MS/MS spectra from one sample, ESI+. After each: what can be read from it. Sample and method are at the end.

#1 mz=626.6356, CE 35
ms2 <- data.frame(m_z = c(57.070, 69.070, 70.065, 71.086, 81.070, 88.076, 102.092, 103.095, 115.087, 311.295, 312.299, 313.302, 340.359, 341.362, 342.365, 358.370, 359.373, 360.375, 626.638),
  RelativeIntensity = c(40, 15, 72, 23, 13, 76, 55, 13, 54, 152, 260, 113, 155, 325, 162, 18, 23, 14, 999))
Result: Tentative composition C40H82NO3+. What was isolated is the M+2 isotope of that ion. It comes off at 11.3 min.

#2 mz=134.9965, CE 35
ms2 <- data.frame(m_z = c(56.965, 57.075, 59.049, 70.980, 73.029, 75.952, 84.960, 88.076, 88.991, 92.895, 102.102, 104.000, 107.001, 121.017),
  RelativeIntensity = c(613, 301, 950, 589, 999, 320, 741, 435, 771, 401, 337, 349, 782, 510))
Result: Reads as metal adduct ion. (p = 0.85). It comes off at 11.3 min.

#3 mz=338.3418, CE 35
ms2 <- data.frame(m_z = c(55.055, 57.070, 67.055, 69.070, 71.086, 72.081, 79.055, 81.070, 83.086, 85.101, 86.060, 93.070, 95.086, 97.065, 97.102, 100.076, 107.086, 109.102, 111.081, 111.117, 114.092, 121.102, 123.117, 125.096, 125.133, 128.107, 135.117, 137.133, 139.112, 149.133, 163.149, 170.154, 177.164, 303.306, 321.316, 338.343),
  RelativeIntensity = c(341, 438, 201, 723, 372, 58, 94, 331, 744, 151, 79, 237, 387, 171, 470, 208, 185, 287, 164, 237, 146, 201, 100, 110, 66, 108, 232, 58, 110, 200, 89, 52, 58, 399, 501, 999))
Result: Ion C22H44NO+, likely [M+H]+ of C22H43NO; structure open. (p = 0.94). It comes off at 11.3 min.
Peaks:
  338.343: C22H44NO+ (precursor)
  321.316: C22H41O+ loss of NH3
  303.306: C22H39+ loss of H2O + NH3
  177.164: C13H21+
  170.154: C10H20NO+
  163.149: C12H19+
  149.133: C11H17+
  139.112: C9H15O+
  137.133: C10H17+
  135.117: C10H15+
  128.107: C7H14NO+
  125.133: C9H17+
  125.096: C8H13O+
  123.117: C9H15+
  121.102: C9H13+
  114.092: C6H12NO+
  111.117: C8H15+
  111.081: C7H11O+
  109.102: C8H13+
  107.086: C8H11+
  100.076: C5H10NO+
  97.102: C7H13+
  97.065: C6H9O+
  95.086: C7H11+
  93.070: C7H9+
  86.060: C4H8NO+
  85.101: C6H13+
  83.086: C6H11+
  81.070: C6H9+
  79.055: C6H7+
  72.081: C4H10N+
  71.086: C5H11+
  69.070: C5H9+
  67.055: C5H7+
  57.070: C4H9+
  55.055: C4H7+

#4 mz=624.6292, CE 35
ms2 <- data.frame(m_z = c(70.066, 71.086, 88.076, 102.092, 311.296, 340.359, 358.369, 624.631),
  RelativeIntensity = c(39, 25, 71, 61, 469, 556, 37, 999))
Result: [M+H]+ of C40H81NO3; a weak lead is 2-[2-hydroxyethyl(octadecyl)amino]ethyl octadecanoate, CCCCCCCCCCCCCCCCCCN(CCO)CCOC(=O)CCCCCCCCCCCCCCCCC or something close to it. Class: Fatty Acyls. (p = 0.68). It comes off at 11.4 min.
Peaks:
  624.631: C40H82NO3+ (precursor)
  358.369: C22H48NO2+
  340.359: C22H46NO+
  311.296: C20H39O2+
  102.092: C5H12NO+
  88.076: C4H10NO+
  71.086: C5H11+
  70.066: C4H8N+
Candidates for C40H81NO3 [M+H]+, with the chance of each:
  2-[2-hydroxyethyl(octadecyl)amino]ethyl octadecanoate, CCCCCCCCCCCCCCCCCCN(CCO)CCOC(=O)CCCCCCCCCCCCCCCCC 0.68
  not listed 0.32

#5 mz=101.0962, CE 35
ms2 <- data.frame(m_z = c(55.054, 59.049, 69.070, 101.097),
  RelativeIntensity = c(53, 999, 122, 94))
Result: Ion C6H13O+, likely [M+H]+ of C6H12O; structure open. (p = 0.86). It comes off at 11.3 min.
Peaks:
  101.097: C6H13O+ (precursor)
  69.070: C5H9+ loss of CH4O
  59.049: C3H7O+ loss of C3H6
  55.054: C4H7+ loss of C2H6O
Candidates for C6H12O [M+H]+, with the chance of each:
  Methyl isobutyl ketone, CC(=O)CC(C)C 0.30
  1-methoxypent-1-ene, CCCC=COC 0.21
  1-methoxy-3-methylbut-1-ene, COC=CC(C)C 0.07
  not listed 0.42

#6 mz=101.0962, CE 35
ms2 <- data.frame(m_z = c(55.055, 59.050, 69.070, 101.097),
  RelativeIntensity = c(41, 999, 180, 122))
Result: Ion C6H13O+, likely [M+H]+ of C6H12O; structure open. Class: Organooxygen compounds. (p = 0.86). It comes off at 11.4 min.
Peaks:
  101.097: C6H13O+ (precursor)
  69.070: C5H9+ loss of CH4O
  59.050: C3H7O+ loss of C3H6
  55.055: C4H7+ loss of C2H6O
Candidates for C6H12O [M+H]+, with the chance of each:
  Methyl isobutyl ketone, CC(=O)CC(C)C 0.30
  1-methoxypent-1-ene, CCCC=COC 0.21
  1-methoxy-3-methylbut-1-ene, COC=CC(C)C 0.07
  not listed 0.42

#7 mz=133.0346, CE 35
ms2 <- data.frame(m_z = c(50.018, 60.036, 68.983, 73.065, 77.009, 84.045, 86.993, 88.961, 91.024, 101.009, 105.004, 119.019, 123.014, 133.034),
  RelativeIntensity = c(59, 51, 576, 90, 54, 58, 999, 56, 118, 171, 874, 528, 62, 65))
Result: Likely magnesium adduct ion: MgC3H9O4+. (p = 0.97). It comes off at 11.3 min.

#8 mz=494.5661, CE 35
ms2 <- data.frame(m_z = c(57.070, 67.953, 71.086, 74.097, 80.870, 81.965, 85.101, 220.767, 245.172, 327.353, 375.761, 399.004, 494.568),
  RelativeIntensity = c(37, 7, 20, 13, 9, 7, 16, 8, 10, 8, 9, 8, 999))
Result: Tentative composition C34H72N+. Class: Organonitrogen compounds. (p = 0.84). It comes off at 11.4 min.
Peaks:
  494.568: C34H72N+ (precursor)
  85.101: C6H13+
  74.097: C4H12N+
  71.086: C5H11+
  57.070: C4H9+

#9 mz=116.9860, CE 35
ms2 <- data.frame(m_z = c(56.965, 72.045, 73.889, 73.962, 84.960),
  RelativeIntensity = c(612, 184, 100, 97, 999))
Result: Reads as inorganic or metal-containing ion. This scan alone may not settle the call. (p = 0.78). It comes off at 11.4 min.

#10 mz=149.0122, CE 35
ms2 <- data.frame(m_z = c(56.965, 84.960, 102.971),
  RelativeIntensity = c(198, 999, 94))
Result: Likely calcium adduct ion: CaC3H9O4+. (p = 0.96). It comes off at 11.3 min.

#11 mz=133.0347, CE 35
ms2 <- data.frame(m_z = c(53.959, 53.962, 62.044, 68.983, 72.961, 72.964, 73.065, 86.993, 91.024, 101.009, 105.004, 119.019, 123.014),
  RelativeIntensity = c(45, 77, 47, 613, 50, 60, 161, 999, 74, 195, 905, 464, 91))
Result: Likely magnesium adduct ion: MgC3H9O4+. (p = 0.97). It comes off at 11.4 min.

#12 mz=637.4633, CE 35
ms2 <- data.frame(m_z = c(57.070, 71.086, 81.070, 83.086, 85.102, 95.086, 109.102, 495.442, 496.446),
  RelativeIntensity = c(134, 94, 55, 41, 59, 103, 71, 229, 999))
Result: Ion formula C33H67NO8P+; adduct and structure open. What was isolated is the M+1 isotope of that ion. It comes off at 11.4 min.

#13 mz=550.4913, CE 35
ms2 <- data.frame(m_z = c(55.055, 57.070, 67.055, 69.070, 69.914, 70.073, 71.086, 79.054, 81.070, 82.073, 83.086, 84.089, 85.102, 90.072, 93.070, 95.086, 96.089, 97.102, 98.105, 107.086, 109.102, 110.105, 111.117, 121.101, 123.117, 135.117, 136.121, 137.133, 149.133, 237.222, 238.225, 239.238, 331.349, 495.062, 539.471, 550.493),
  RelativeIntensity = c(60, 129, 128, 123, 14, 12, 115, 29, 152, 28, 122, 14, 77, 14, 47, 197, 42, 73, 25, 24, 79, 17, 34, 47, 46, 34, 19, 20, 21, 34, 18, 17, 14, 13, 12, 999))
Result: Tentative composition C35H65O4+. It comes off at 11.4 min.

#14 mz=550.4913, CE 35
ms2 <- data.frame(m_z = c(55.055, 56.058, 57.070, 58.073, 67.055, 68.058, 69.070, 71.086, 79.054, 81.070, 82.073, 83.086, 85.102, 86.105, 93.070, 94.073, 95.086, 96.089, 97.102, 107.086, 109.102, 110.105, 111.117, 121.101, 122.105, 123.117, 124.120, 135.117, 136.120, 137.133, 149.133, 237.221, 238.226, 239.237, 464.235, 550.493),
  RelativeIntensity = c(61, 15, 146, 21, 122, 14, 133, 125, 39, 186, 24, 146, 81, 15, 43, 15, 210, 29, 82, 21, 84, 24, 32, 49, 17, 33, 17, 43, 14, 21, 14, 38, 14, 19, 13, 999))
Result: Tentative composition C35H65O4+. It comes off at 11.3 min.

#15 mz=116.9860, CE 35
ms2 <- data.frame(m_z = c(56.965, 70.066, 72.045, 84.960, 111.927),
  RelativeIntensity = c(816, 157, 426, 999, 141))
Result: Reads as inorganic or metal-containing ion. (p = 0.80). It comes off at 11.3 min.

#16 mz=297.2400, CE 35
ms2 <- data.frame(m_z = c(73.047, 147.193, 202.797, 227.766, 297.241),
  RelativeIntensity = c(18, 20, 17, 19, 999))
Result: Ion formula C16H34NaO3+; adduct and structure open. This ion alone may not settle the call. It comes off at 11.3 min.

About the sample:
Organism or sample type: Vibrio cholerae
Instrument: Thermo Fusion Orbitrap
Sample: method: rp pos; strain: N16961 background; material: bacterial cells; factor: mutanat; sample source: Bacterial origin
Dataset: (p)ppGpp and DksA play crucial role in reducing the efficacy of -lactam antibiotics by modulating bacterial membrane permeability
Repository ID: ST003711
